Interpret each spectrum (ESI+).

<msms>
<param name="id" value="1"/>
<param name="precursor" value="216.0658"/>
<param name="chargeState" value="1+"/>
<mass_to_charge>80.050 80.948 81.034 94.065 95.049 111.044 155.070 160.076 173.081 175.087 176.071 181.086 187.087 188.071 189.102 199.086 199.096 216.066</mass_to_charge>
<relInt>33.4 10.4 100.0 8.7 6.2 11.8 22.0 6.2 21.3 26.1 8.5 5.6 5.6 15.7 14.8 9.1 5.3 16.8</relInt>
<label>"C5H6N+" "" "C5H5O+" "" "C6H7O+" "C6H7O2+" "" "C10H10NO+" "" "" "" "" "" "C11H10NO2+" "" "" "" "C12H10NO3+ (precursor)"</label>
</msms>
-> Likely formula C12H9NO3 ([M+H]+, ion C12H10NO3+). A better scan would help confirm this. (p = 0.77). Retention time: 0.1 min.

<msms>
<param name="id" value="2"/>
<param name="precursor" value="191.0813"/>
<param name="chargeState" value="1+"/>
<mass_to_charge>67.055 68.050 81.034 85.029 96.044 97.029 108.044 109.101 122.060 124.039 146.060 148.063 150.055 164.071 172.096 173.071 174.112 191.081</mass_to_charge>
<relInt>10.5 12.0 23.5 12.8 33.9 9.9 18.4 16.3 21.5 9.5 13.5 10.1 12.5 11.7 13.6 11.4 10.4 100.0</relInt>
<label>"C5H7+" "C4H6N+" "C5H5O+" "C4H5O2+" "C5H6NO+" "C5H5O2+" "C6H6NO+" "" "C7H8NO+" "C6H6NO2+" "C9H8NO+" "C8H8N2O+•" "C8H8NO2+" "C9H10NO2+" "" "C10H9N2O+" "" "C10H11N2O2+ (precursor)"</label>
</msms>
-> Composition C10H11N2O2+; not identified further. A better scan would help confirm this. (p = 0.94). Retention time: 0.2 min.

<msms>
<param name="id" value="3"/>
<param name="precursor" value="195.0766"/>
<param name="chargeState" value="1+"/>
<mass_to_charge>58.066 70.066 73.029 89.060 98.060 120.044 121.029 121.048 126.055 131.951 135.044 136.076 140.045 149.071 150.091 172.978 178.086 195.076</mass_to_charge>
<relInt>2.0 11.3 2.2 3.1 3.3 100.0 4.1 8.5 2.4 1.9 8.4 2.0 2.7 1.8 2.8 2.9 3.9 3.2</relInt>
<label>"" "C4H8N+" "" "" "" "C7H6NO+" "C7H5O2+" "" "" "" "C8H7O2+" "" "" "" "" "" "" "C9H11N2O3+ (precursor)"</label>
</msms>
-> [M+H]+ of C9H10N2O3; best candidate, uncertain: 4-Aminohippuric acid, Nc1ccc(C(=O)NCC(=O)O)cc1. (p = 0.64). Retention time: 0.7 min.
Structure candidates for C9H10N2O3 [M+H]+, most likely first: 4-Aminohippuric acid, Nc1ccc(C(=O)NCC(=O)O)cc1: 0.64; not listed: 0.36

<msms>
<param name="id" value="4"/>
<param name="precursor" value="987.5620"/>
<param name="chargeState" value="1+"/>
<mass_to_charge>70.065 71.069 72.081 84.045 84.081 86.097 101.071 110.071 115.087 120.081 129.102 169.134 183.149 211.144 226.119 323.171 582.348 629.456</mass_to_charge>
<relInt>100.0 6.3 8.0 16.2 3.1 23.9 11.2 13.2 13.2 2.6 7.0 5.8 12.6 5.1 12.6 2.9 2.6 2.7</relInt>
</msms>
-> Small ions: 169.134 C9H17N2O+, 129.102 C6H13N2O+, 115.087 C5H11N2O+, 110.071 C5H8N3+, 101.071 C4H9N2O+, 86.097 C5H12N+, 84.045 C4H6NO+, 72.081 C4H10N+, 70.065 C4H8N+. Possible markers: 86.097 (leucine or isoleucine immonium), 84.045 (glutamate or glutamine fragment), 70.065 (proline immonium). Retention time: 4.2 min.

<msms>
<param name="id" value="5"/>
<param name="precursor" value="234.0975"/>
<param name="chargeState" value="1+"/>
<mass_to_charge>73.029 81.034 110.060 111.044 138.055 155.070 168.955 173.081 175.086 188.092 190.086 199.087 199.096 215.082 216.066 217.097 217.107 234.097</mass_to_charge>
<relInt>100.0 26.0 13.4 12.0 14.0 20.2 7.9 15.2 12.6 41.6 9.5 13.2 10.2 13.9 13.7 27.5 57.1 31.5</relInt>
<label>"C3H5O2+" "C5H5O+" "C6H8NO+" "C6H7O2+" "C7H8NO2+" "C8H11O3+" "" "C8H13O4+" "" "C8H14NO4+" "" "" "" "" "" "" "" "C9H16NO6+ (precursor)"</label>
</msms>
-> Ion formula probably C9H16NO6+. This spectrum alone may not be enough to confirm it. (p = 0.82). Retention time: 3.6 min.
Structure candidates for C9H15NO6 [M+H]+, most likely first: 2-[bis(2-formyloxyethyl)amino]ethyl formate, O=COCCN(CCOC=O)CCOC=O: 0.12; 2-[(1-carboxy-2-methylpropyl)amino]butanedioic acid, CC(C)C(NC(CC(=O)O)C(=O)O)C(=O)O: 0.03; not listed: 0.85

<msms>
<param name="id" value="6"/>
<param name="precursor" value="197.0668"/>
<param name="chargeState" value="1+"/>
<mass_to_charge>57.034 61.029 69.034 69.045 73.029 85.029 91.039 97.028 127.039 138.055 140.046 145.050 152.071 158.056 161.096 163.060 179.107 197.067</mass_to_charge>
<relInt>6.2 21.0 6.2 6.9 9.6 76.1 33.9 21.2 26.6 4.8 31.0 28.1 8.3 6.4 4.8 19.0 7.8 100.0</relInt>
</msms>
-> Candidate ion formulas, none certain: C7H9N4O3+, score 0.80. The first would be C7H8N4O3 as [M+H]+. Under C7H9N4O3+: assigned ions: 158.056 C5H8N3O3+, 140.046 C5H6N3O2+, 97.028 C5H5O2+, 91.039 C3H7O3+, 85.029 C4H5O2+, 73.029 C3H5O2+, 69.045 C3H5N2+, 69.034 C4H5O+, 61.029 C2H5O2+, 57.034 C3H5O+. Retention time: 0.8 min.

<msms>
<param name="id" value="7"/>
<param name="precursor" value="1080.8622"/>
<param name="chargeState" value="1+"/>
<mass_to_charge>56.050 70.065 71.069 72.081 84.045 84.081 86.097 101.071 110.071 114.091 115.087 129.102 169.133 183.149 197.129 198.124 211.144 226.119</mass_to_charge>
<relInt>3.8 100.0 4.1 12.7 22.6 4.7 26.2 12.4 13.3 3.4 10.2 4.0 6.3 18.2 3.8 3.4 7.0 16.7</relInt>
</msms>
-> Small ions: 169.133 C9H17N2O+, 115.087 C5H11N2O+, 110.071 C5H8N3+, 101.071 C4H9N2O+, 86.097 C5H12N+, 84.045 C4H6NO+, 72.081 C4H10N+, 70.065 C4H8N+. Possible markers: 86.097 (leucine or isoleucine immonium), 84.045 (glutamate or glutamine fragment), 70.065 (proline immonium). Retention time: 4.1 min.

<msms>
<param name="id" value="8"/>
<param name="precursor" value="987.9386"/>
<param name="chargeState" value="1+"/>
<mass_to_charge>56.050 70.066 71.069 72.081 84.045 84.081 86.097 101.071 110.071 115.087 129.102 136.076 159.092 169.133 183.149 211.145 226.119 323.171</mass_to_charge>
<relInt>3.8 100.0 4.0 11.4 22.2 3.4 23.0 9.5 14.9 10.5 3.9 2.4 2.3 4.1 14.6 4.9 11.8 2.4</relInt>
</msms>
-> Small ions: 115.087 C5H11N2O+, 110.071 C5H8N3+, 101.071 C4H9N2O+, 86.097 C5H12N+, 84.045 C4H6NO+, 72.081 C4H10N+, 70.066 C4H8N+. Possible markers: 86.097 (leucine or isoleucine immonium), 84.045 (glutamate or glutamine fragment), 70.066 (proline immonium). Retention time: 4.0 min.

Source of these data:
Organism: Homo sapiens
MS platform: Q Exactive
This injection: material: human milk
